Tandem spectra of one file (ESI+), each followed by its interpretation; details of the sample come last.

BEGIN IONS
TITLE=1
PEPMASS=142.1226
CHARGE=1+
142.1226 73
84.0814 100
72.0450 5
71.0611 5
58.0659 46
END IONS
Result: Ion C8H16NO+, likely [M+H]+ of C8H15NO; structure open. It comes off at 789 s.
Peak formulas, by exact mass: 58.0659: C3H8N+ (loss of C5H8O) | 72.0450: C3H6NO+ (loss of C5H10) | 84.0814: C5H10N+ (loss of C3H6O) | 142.1226: precursor

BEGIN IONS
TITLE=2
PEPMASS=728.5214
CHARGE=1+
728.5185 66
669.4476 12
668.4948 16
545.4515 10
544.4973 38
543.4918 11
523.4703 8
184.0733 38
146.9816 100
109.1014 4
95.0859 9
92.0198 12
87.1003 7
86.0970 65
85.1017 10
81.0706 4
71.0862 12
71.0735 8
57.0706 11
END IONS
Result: Ion C38H76NNaO8P+, likely [M+Na]+ of C38H76NO8P; structure open. Likely class: Glycerophospholipids. It comes off at 792 s.
Peak formulas, by exact mass: 57.0706: C4H9+ | 71.0862: C5H11+ | 81.0706: C6H9+ | 85.1017: C6H13+ | 86.0970: C5H12N+ | 95.0859: C7H11+ | 109.1014: C8H13+ | 146.9816: C2H5NaO4P+ | 523.4703: C31H64NaO4+ | 543.4918: C33H68O3P+ | 669.4476: C35H67NaO8P+ (loss of C3H9N) | 728.5185: precursor

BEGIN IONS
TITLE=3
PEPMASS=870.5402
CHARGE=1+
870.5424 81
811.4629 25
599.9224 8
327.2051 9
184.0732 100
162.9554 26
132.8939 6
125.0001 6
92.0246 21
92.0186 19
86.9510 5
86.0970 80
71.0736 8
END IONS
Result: Probably PC 40:7, C48H82NO8P, as [M+K]+. This ion alone may not settle the call. It comes off at 792 s.
Peak formulas, by exact mass: 86.0970: C5H12N+ | 162.9554: C2H5KO4P+ | 870.5424: precursor

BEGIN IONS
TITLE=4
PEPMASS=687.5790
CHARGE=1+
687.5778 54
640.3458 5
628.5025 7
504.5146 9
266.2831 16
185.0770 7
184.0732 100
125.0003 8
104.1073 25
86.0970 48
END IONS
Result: Small ions: 104.1073 C5H14NO+, 86.0970 C5H12N+. Candidate ion formulas, none certain: C39H80N2O5P+ (score 0.15, explains 65%). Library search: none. It comes off at 792 s.

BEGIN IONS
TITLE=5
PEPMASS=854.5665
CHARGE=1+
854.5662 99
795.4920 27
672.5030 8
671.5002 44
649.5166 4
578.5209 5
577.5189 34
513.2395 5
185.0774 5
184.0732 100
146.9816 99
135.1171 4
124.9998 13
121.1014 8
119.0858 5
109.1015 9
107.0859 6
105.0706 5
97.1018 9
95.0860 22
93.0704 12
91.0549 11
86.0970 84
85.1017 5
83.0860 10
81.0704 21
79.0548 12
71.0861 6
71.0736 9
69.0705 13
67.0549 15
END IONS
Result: Composition C48H82NNaO8P+; not identified further. Likely class: Glycerophospholipids. This scan alone may not settle the call. It comes off at 793 s.
Peak formulas, by exact mass: 67.0549: C5H7+ | 69.0705: C5H9+ | 71.0861: C5H11+ | 79.0548: C6H7+ | 81.0704: C6H9+ | 83.0860: C6H11+ | 85.1017: C6H13+ | 86.0970: C5H12N+ | 91.0549: C7H7+ | 93.0704: C7H9+ | 95.0860: C7H11+ | 97.1018: C7H13+ | 105.0706: C8H9+ | 107.0859: C8H11+ | 109.1015: C8H13+ | 119.0858: C9H11+ | 121.1014: C9H13+ | 135.1171: C10H15+ | 146.9816: C2H5NaO4P+ | 513.2395: C27H39NaO6P+ | 671.5002: C36H73NaO7P+ | 854.5662: precursor

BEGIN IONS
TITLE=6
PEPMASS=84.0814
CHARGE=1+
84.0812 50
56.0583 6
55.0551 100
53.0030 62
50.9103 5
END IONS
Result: Ion formula probably C5H10N+. It comes off at 794 s.
Peak formulas, by exact mass: 55.0551: C4H7+ (loss of CH3N) | 84.0812: precursor

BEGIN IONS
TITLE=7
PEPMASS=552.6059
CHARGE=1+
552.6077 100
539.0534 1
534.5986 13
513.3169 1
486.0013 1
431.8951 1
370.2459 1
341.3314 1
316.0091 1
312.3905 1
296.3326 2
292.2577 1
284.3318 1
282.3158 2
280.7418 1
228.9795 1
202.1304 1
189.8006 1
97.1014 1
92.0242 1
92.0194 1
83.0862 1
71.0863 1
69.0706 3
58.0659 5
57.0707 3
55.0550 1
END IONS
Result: Ion C37H78NO+, likely [M+H]+ of C37H77NO; structure open. It comes off at 795 s.
Peak formulas, by exact mass: 55.0550: C4H7+ | 57.0707: C4H9+ | 58.0659: C3H8N+ | 69.0706: C5H9+ | 71.0863: C5H11+ | 83.0862: C6H11+ | 97.1014: C7H13+ | 282.3158: C19H40N+ | 284.3318: C19H42N+ | 296.3326: C20H42N+ | 534.5986: C37H76N+ (loss of H2O) | 552.6077: precursor
Structure candidates for C37H77NO [M+H]+, most likely first: CCCCCCCCCCCCCCCCCCN(C)CC(O)CCCCCCCCCCCCCCCC (in silico): 12% | not listed: 88%

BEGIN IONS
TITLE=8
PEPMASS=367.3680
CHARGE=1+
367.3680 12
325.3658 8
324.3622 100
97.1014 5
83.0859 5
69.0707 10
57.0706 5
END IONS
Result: Ion C23H47N2O+, likely [M+H]+ of C23H46N2O; structure open. It comes off at 796 s.

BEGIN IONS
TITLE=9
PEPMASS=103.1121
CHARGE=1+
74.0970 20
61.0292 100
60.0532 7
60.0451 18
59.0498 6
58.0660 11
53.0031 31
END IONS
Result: Small ions: 74.0970 C4H12N+, 59.0498 C3H7O+. No formula scored well. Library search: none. It comes off at 798 s.

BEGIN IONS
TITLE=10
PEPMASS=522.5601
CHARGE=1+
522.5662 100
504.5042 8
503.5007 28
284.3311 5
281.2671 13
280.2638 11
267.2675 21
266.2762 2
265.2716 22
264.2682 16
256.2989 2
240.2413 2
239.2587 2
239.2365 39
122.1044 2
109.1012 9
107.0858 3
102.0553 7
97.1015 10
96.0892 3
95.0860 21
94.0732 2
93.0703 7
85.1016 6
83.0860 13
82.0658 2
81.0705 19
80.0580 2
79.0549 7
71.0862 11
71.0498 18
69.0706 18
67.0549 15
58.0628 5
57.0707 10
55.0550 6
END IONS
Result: Small ions: 109.1012 C8H13+, 107.0858 C8H11+, 102.0553 C4H8NO2+, 97.1015 C7H13+, 95.0860 C7H11+, 93.0703 C7H9+, 85.1016 C6H13+, 83.0860 C6H11+, 82.0658 C5H8N+, 81.0705 C6H9+, 79.0549 C6H7+, 71.0862 C5H11+, 71.0498 C4H7O+, 69.0706 C5H9+, 67.0549 C5H7+. No formula scored well. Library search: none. It comes off at 803 s.

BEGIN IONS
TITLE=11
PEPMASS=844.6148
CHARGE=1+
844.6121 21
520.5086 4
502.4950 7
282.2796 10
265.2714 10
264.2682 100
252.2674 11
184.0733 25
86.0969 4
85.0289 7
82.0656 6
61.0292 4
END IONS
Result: Composition C46H86NO12+; not identified further. It comes off at 805 s.

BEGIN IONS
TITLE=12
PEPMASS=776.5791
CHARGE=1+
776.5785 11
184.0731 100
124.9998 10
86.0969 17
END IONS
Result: Ion C42H83NO9P+, likely [M+H]+ of C42H82NO9P; structure open. Likely class: Glycerophospholipids. It comes off at 805 s.
Peak formulas, by exact mass: 86.0969: C5H12N+ | 124.9998: C2H6O4P+ | 184.0731: C5H15NO4P+ | 776.5785: precursor

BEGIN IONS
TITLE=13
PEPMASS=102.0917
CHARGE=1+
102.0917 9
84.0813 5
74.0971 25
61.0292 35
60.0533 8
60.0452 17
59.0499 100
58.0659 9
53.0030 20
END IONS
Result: Ion formula probably C5H12NO+. It comes off at 809 s.
Peak formulas, by exact mass: 58.0659: C3H8N+ (loss of C2H4O) | 59.0499: C3H7O+ (loss of C2H5N) | 60.0452: C2H6NO+ (loss of C3H6) | 74.0971: C4H12N+ (loss of CO) | 84.0813: C5H10N+ (loss of H2O) | 102.0917: precursor

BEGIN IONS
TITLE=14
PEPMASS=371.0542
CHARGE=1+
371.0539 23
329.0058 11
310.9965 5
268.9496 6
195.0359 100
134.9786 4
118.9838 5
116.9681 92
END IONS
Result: Likely metal adduct ion. It comes off at 809 s.

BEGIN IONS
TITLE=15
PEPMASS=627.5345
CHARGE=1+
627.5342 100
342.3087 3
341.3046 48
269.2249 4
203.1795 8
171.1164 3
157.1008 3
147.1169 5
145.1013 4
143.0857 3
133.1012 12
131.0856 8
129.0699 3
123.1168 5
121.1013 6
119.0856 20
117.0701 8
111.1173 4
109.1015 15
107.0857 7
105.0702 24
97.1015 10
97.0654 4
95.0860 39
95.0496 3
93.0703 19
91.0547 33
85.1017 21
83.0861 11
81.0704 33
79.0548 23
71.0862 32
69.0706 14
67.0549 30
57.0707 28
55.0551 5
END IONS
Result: Ion formula probably C41H71O4+. It comes off at 813 s.
Peak formulas, by exact mass: 55.0551: C4H7+ | 57.0707: C4H9+ | 67.0549: C5H7+ | 69.0706: C5H9+ | 71.0862: C5H11+ | 79.0548: C6H7+ | 81.0704: C6H9+ | 83.0861: C6H11+ | 85.1017: C6H13+ | 91.0547: C7H7+ | 93.0703: C7H9+ | 95.0496: C6H7O+ | 95.0860: C7H11+ | 97.0654: C6H9O+ | 97.1015: C7H13+ | 105.0702: C8H9+ | 107.0857: C8H11+ | 109.1015: C8H13+ | 111.1173: C8H15+ | 117.0701: C9H9+ | 119.0856: C9H11+ | 121.1013: C9H13+ | 123.1168: C9H15+ | 129.0699: C10H9+ | 131.0856: C10H11+ | 133.1012: C10H13+ | 143.0857: C11H11+ | 145.1013: C11H13+ | 147.1169: C11H15+ | 157.1008: C12H13+ | 171.1164: C13H15+ | 203.1795: C15H23+ | 627.5342: precursor

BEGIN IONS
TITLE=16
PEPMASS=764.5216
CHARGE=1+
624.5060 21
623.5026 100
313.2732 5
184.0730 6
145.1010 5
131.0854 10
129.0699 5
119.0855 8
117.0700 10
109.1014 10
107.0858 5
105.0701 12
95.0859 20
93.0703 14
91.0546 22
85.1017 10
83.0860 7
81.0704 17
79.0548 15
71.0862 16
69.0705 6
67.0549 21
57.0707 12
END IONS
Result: Composition C43H75NO8P+; not identified further. Likely class: Glycerophospholipids. It comes off at 815 s.
Peak formulas, by exact mass: 57.0707: C4H9+ | 67.0549: C5H7+ | 69.0705: C5H9+ | 71.0862: C5H11+ | 79.0548: C6H7+ | 81.0704: C6H9+ | 83.0860: C6H11+ | 85.1017: C6H13+ | 91.0546: C7H7+ | 93.0703: C7H9+ | 95.0859: C7H11+ | 105.0701: C8H9+ | 107.0858: C8H11+ | 109.1014: C8H13+ | 117.0700: C9H9+ | 119.0855: C9H11+ | 129.0699: C10H9+ | 131.0854: C10H11+ | 145.1010: C11H13+ | 184.0730: C5H15NO4P+

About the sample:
Species: Homo sapiens
Mass spectrometer: Q-Exactive MS
Study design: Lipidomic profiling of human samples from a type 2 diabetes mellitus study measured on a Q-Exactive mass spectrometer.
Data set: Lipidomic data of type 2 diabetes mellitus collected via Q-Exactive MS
